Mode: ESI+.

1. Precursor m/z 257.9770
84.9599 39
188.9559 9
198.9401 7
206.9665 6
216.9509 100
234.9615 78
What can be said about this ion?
Likely inorganic or metal-containing ion. (p = 0.80). Elutes at 0.7 min.

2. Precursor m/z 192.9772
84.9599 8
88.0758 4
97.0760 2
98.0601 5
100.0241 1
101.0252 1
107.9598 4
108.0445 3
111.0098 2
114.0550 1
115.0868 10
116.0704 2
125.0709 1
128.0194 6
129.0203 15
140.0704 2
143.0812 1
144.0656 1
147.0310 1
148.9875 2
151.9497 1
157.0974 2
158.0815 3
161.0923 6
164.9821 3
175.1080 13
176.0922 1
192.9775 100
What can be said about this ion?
Losses from the precursor: CO to 164.9821, CO2 to 148.9875. Elutes at 0.7 min.

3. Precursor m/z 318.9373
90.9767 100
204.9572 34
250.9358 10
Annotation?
Likely inorganic or metal-containing ion. (p = 0.80). Elutes at 0.7 min.

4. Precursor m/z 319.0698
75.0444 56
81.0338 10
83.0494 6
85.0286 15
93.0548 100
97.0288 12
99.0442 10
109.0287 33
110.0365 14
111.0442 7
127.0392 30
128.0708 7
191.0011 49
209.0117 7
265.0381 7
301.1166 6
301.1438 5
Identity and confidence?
Tentatively O=S(=O)(O)CC1OC(OCC(O)CO)C(O)C(O)C1O or a related isomer (C9H18O10S, [M+H]+). (p = 0.51). Elutes at 0.9 min.
Peak formulas, by exact mass: m/z 265.0381 C9H13O7S+ | m/z 209.0117 C6H9O6S+ | m/z 191.0011 C6H7O5S+ | m/z 127.0392 C6H7O3+ | m/z 111.0442 C6H7O2+ | m/z 110.0365 C6H6O2+• | m/z 109.0287 C6H5O2+ | m/z 99.0442 C5H7O2+ | m/z 97.0288 C5H5O2+ | m/z 93.0548 C3H9O3+ | m/z 85.0286 C4H5O2+ | m/z 83.0494 C5H7O+ | m/z 81.0338 C5H5O+ | m/z 75.0444 C3H7O2+
Chance of each structure for C9H18O10S [M+H]+: O=S(=O)(O)CC1OC(OCC(O)CO)C(O)C(O)C1O (51%) | O=S(=O)(O)CC1OC(OC(CO)CO)C(O)C(O)C1O (14%) | not listed (35%)

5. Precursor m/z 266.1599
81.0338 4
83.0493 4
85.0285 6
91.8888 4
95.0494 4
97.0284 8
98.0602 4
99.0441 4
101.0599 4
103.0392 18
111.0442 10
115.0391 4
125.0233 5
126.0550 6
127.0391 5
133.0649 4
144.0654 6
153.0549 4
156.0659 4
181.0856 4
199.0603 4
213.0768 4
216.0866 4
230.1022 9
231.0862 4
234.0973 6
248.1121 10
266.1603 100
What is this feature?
By mass alone: 103.0392 C4H7O3+, 101.0599 C5H9O2+. Elutes at 0.9 min.

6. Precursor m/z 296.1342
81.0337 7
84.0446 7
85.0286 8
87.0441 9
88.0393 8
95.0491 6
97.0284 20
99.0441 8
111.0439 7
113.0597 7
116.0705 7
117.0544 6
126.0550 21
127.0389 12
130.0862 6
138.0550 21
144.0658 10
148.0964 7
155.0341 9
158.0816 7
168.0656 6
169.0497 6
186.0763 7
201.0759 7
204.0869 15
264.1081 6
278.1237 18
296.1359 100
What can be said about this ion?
C11H22NO8+; most likely C11H21NO8 as [M+H]+. No structure assigned. (p = 0.86). Elutes at 0.9 min.
Peak formulas, by exact mass: m/z 296.1359 C11H22NO8+ precursor | m/z 278.1237 C11H20NO7+ | m/z 264.1081 C10H18NO7+ | m/z 204.0869 C8H14NO5+ | m/z 201.0759 C9H13O5+ | m/z 186.0763 C8H12NO4+ | m/z 169.0497 C8H9O4+ | m/z 168.0656 C8H10NO3+ | m/z 158.0816 C7H12NO3+ | m/z 155.0341 C7H7O4+ | m/z 148.0964 C6H14NO3+ | m/z 144.0658 C6H10NO3+ | m/z 138.0550 C7H8NO2+ | m/z 130.0862 C6H12NO2+ | m/z 127.0389 C6H7O3+ | m/z 126.0550 C6H8NO2+ | m/z 117.0544 C5H9O3+ | m/z 116.0705 C5H10NO2+ | m/z 113.0597 C6H9O2+ | m/z 111.0439 C6H7O2+ | m/z 99.0441 C5H7O2+ | m/z 97.0284 C5H5O2+ | m/z 95.0491 C6H7O+ | m/z 88.0393 C3H6NO2+ | m/z 87.0441 C4H7O2+ | m/z 85.0286 C4H5O2+ | m/z 84.0446 C4H6NO+ | m/z 81.0337 C5H5O+

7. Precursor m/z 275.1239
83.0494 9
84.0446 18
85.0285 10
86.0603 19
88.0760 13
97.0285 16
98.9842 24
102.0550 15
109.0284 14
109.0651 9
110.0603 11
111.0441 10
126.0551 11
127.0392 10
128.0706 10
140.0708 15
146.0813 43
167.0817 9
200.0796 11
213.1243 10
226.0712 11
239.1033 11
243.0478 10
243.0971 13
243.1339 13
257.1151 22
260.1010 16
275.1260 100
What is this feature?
Losses from the precursor: CH4O to 243.0971, 2 H2O to 239.1033, C5H7NO3 to 146.0813. By mass alone: 167.0817 C8H11N2O2+, 146.0813 C6H12NO3+, 140.0708 C7H10NO2+, 128.0706 C6H10NO2+, 127.0392 C6H7O3+, 126.0551 C6H8NO2+, 111.0441 C6H7O2+, 110.0603 C6H8NO+, 109.0651 C7H9O+, 109.0284 C6H5O2+, 102.0550 C4H8NO2+, 97.0285 C5H5O2+, 88.0760 C4H10NO+, 86.0603 C4H8NO+, 85.0285 C4H5O2+, 84.0446 C4H6NO+, 83.0494 C5H7O+. Elutes at 1.0 min.

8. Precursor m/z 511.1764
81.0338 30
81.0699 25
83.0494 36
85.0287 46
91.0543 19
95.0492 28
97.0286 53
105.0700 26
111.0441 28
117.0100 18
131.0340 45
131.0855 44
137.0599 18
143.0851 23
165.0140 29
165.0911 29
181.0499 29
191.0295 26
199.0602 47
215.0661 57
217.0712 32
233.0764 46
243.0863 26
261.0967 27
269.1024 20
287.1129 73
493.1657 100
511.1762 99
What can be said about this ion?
Losses from the precursor: H2O to 493.1657. Ranked ion formulas (unconfirmed): C19H31N2O14+, score 0.76; C21H36O10PS+, score 0.10. Under C19H31N2O14+: assigned ions: 493.1657 C19H29N2O13+, 287.1129 C13H19O7+, 269.1024 C13H17O6+, 261.0967 C11H17O7+, 243.0863 C11H15O6+, 233.0764 C8H13N2O6+, 217.0712 C9H13O6+, 215.0661 C8H11N2O5+, 199.0602 C9H11O5+, 191.0295 C5H7N2O6+, 181.0499 C9H9O4+, 165.0911 C10H13O2+, 165.0140 C3H5N2O6+, 143.0851 C11H11+, 137.0599 C8H9O2+, 131.0855 C10H11+, 131.0340 C5H7O4+, 111.0441 C6H7O2+, 105.0700 C8H9+, 97.0286 C5H5O2+, 95.0492 C6H7O+, 91.0543 C7H7+, 85.0287 C4H5O2+, 83.0494 C5H7O+, 81.0699 C6H9+, 81.0338 C5H5O+. Elutes at 1.2 min.

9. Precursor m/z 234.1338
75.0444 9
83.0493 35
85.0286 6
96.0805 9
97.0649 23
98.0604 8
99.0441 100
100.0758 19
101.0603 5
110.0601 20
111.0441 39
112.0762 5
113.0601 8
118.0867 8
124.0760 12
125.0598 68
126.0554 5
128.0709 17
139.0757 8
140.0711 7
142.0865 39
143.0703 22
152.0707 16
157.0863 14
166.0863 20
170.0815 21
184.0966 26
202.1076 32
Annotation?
Tentatively N-(4-hydroxy-2,5-dimethoxy-6-methyloxan-3-yl)acetamide, COC1OC(C)C(OC)C(O)C1NC(C)=O or a related isomer (C10H19NO5, [M+H]+). Likely class: Organooxygen compounds. (p = 0.51). Elutes at 1.4 min.
Peak formulas, by exact mass: m/z 202.1076 C9H16NO4+ | m/z 184.0966 C9H14NO3+ | m/z 170.0815 C8H12NO3+ | m/z 166.0863 C9H12NO2+ | m/z 157.0863 C8H13O3+ | m/z 152.0707 C8H10NO2+ | m/z 143.0703 C7H11O3+ | m/z 142.0865 C7H12NO2+ | m/z 140.0711 C7H10NO2+ | m/z 139.0757 C8H11O2+ | m/z 128.0709 C6H10NO2+ | m/z 126.0554 C6H8NO2+ | m/z 125.0598 C7H9O2+ | m/z 124.0760 C7H10NO+ | m/z 118.0867 C5H12NO2+ | m/z 113.0601 C6H9O2+ | m/z 112.0762 C6H10NO+ | m/z 111.0441 C6H7O2+ | m/z 110.0601 C6H8NO+ | m/z 101.0603 C5H9O2+ | m/z 100.0758 C5H10NO+ | m/z 99.0441 C5H7O2+ | m/z 98.0604 C5H8NO+ | m/z 97.0649 C6H9O+ | m/z 96.0805 C6H10N+ | m/z 85.0286 C4H5O2+ | m/z 83.0493 C5H7O+ | m/z 75.0444 C3H7O2+

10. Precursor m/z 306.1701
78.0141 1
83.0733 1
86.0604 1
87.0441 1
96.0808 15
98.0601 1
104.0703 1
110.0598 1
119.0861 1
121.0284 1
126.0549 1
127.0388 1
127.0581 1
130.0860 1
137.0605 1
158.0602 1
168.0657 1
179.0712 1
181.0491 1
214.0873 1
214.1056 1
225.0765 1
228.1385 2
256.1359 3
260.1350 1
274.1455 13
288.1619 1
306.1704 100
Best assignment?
C17H24NO4+; most likely C17H23NO4 as [M+H]+. No structure assigned. (p = 0.76). Elutes at 2.1 min.
Peak formulas, by exact mass: m/z 306.1704 C17H24NO4+ precursor | m/z 228.1385 C15H18NO+ | m/z 181.0491 C9H9O4+ | m/z 179.0712 C10H11O3+ | m/z 168.0657 C8H10NO3+ | m/z 158.0602 C10H8NO+ | m/z 137.0605 C8H9O2+ | m/z 130.0860 C6H12NO2+ | m/z 127.0388 C6H7O3+ | m/z 126.0549 C6H8NO2+ | m/z 121.0284 C7H5O2+ | m/z 119.0861 C9H11+ | m/z 110.0598 C6H8NO+ | m/z 104.0703 C4H10NO2+ | m/z 98.0601 C5H8NO+ | m/z 96.0808 C6H10N+ | m/z 87.0441 C4H7O2+ | m/z 86.0604 C4H8NO+
Chance of each structure for C17H23NO4 [M+H]+: COC1CC=C2CCN3CCCC4(O)COC(=O)C=C4C23C1 (18%) | not listed (82%)

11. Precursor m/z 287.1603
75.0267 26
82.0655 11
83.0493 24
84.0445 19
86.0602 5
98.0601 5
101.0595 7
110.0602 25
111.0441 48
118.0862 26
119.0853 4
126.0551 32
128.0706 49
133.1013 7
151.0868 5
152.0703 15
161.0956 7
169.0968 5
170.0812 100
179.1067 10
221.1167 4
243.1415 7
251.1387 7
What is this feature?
Best ion formula, uncertain: C13H23N2O5+. (p = 0.84). Elutes at 2.4 min.
Peak formulas, by exact mass: m/z 251.1387 C13H19N2O3+ | m/z 179.1067 C11H15O2+ | m/z 170.0812 C8H12NO3+ | m/z 169.0968 C8H13N2O2+ | m/z 161.0956 C11H13O+ | m/z 152.0703 C8H10NO2+ | m/z 151.0868 C8H11N2O+ | m/z 133.1013 C10H13+ | m/z 128.0706 C6H10NO2+ | m/z 126.0551 C6H8NO2+ | m/z 119.0853 C9H11+ | m/z 118.0862 C5H12NO2+ | m/z 111.0441 C6H7O2+ | m/z 110.0602 C6H8NO+ | m/z 101.0595 C5H9O2+ | m/z 98.0601 C5H8NO+ | m/z 86.0602 C4H8NO+ | m/z 84.0445 C4H6NO+ | m/z 83.0493 C5H7O+ | m/z 82.0655 C5H8N+

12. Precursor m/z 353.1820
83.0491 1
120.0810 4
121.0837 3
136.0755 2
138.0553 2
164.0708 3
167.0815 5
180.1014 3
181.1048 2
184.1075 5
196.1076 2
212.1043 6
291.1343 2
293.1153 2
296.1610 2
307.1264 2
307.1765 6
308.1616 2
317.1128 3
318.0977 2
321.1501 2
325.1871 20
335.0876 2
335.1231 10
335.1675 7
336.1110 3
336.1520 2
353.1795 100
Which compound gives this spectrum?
Losses from the precursor: CO to 325.1871, CH3NO to 308.1616, CH2O2 to 307.1765. By mass alone: 167.0815 C8H11N2O2+, 138.0553 C7H8NO2+, 136.0755 C8H10NO+, 120.0810 C8H10N+, 83.0491 C5H7O+. Elutes at 2.8 min.

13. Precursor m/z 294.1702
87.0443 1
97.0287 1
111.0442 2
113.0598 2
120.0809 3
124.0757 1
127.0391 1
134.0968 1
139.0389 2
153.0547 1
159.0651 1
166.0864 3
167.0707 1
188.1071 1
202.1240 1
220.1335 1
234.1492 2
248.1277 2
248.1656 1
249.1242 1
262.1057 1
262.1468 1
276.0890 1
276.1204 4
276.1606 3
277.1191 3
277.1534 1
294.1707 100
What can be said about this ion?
Best ion formula, uncertain: C16H24NO4+. (p = 0.82). Elutes at 2.9 min.
Peak formulas, by exact mass: m/z 294.1707 C16H24NO4+ precursor | m/z 276.1606 C16H22NO3+ | m/z 248.1656 C15H22NO2+ | m/z 248.1277 C14H18NO3+ | m/z 234.1492 C14H20NO2+ | m/z 220.1335 C13H18NO2+ | m/z 188.1071 C12H14NO+ | m/z 167.0707 C9H11O3+ | m/z 166.0864 C9H12NO2+ | m/z 159.0651 C7H11O4+ | m/z 153.0547 C8H9O3+ | m/z 139.0389 C7H7O3+ | m/z 134.0968 C9H12N+ | m/z 127.0391 C6H7O3+ | m/z 124.0757 C7H10NO+ | m/z 120.0809 C8H10N+ | m/z 113.0598 C6H9O2+ | m/z 111.0442 C6H7O2+ | m/z 97.0287 C5H5O2+ | m/z 87.0443 C4H7O2+

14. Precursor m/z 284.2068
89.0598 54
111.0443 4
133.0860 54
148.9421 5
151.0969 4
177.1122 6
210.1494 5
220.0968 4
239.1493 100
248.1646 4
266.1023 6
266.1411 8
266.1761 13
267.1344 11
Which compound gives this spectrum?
C12H30NO6+; most likely C12H26O6 as [M+NH4]+. No structure assigned. (p = 0.90). Elutes at 2.9 min.
Peak formulas, by exact mass: m/z 239.1493 C10H23O6+ | m/z 151.0969 C6H15O4+ | m/z 133.0860 C6H13O3+ | m/z 111.0443 C6H7O2+ | m/z 89.0598 C4H9O2+
Chance of each structure for C12H26O6 [M+NH4]+: 3,6,9,12,15-Pentaoxaheptadecan-1-ol, CCOCCOCCOCCOCCOCCO (41%) | not listed (59%)

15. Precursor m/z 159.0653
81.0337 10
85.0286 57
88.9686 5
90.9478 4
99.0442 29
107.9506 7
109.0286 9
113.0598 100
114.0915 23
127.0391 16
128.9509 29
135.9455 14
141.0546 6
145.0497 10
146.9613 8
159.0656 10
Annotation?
Losses from the precursor: CH4O to 127.0391, CH2O2 to 113.0598, C2H4O2 to 99.0442. By mass alone: 145.0497 C6H9O4+, 141.0546 C7H9O3+, 127.0391 C6H7O3+, 113.0598 C6H9O2+, 99.0442 C5H7O2+, 85.0286 C4H5O2+, 81.0337 C5H5O+. Elutes at 3.0 min.

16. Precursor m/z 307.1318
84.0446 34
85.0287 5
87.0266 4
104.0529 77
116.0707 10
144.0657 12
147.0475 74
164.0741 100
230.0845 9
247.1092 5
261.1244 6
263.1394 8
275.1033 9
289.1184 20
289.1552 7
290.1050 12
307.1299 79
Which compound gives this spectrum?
Losses from the precursor: NH3 to 290.1050, C8H13NO5 to 104.0529. Ranked ion formulas (unconfirmed): C12H23N2O5S+, score 0.80. The first would be C12H22N2O5S as [M+H]+. Under C12H23N2O5S+: main product ions: 290.1050 C12H20NO5S+, 230.0845 C10H16NO3S+, 164.0741 C6H14NO2S+, 147.0475 C6H11O2S+, 144.0657 C6H10NO3+, 116.0707 C5H10NO2+, 104.0529 C4H10NS+, 87.0266 C4H7S+, 85.0287 C4H5O2+, 84.0446 C4H6NO+. Elutes at 3.2 min.

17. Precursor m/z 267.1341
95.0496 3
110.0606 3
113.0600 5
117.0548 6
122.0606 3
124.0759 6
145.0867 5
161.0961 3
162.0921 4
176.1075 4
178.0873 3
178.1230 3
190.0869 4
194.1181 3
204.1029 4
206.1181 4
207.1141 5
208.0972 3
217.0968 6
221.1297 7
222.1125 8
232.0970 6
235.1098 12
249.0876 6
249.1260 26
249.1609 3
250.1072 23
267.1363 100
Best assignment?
Losses from the precursor: NH3 to 250.1072, H2O + NH3 to 232.0970, CH3NO to 222.1125, CH2O2 to 221.1297. By mass alone: 124.0759 C7H10NO+, 122.0606 C7H8NO+, 117.0548 C5H9O3+, 113.0600 C6H9O2+, 110.0606 C6H8NO+, 95.0496 C6H7O+. Elutes at 3.3 min.

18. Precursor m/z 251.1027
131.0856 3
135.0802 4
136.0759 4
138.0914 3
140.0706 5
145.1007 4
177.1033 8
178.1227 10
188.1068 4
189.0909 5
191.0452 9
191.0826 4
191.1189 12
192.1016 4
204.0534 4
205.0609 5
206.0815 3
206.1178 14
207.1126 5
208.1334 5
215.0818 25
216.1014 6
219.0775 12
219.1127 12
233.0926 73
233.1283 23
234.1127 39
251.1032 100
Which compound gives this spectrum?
C12H15N2O4+; most likely C12H14N2O4 as [M+H]+. No structure assigned. (p = 0.79). Elutes at 3.3 min.
Peak formulas, by exact mass: m/z 251.1032 C12H15N2O4+ precursor | m/z 233.0926 C12H13N2O3+ | m/z 219.0775 C11H11N2O3+ | m/z 215.0818 C12H11N2O2+ | m/z 207.1126 C11H15N2O2+ | m/z 206.0815 C11H12NO3+ | m/z 205.0609 C10H9N2O3+ | m/z 192.1016 C11H14NO2+ | m/z 191.0826 C10H11N2O2+ | m/z 191.0452 C9H7N2O3+ | m/z 177.1033 C10H13N2O+ | m/z 145.1007 C11H13+ | m/z 140.0706 C7H10NO2+ | m/z 138.0914 C8H12NO+ | m/z 136.0759 C8H10NO+ | m/z 135.0802 C9H11O+ | m/z 131.0856 C10H11+

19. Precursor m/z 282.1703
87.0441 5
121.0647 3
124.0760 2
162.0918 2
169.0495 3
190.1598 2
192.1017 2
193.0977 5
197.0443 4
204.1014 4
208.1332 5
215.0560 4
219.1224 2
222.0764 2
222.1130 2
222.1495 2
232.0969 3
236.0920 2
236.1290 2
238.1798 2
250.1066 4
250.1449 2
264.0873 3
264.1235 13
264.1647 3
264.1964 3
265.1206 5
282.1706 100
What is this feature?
C15H24NO4+; most likely C15H23NO4 as [M+H]+. No structure assigned. Elutes at 3.4 min.

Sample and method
Instrument: Q Exactive
Preparation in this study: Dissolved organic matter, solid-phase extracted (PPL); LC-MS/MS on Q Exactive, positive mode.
Method: Q Exactive, positive mode, MS2
Material: dissolved organic matter
Project: DOM Interlab-LCMS Lab1
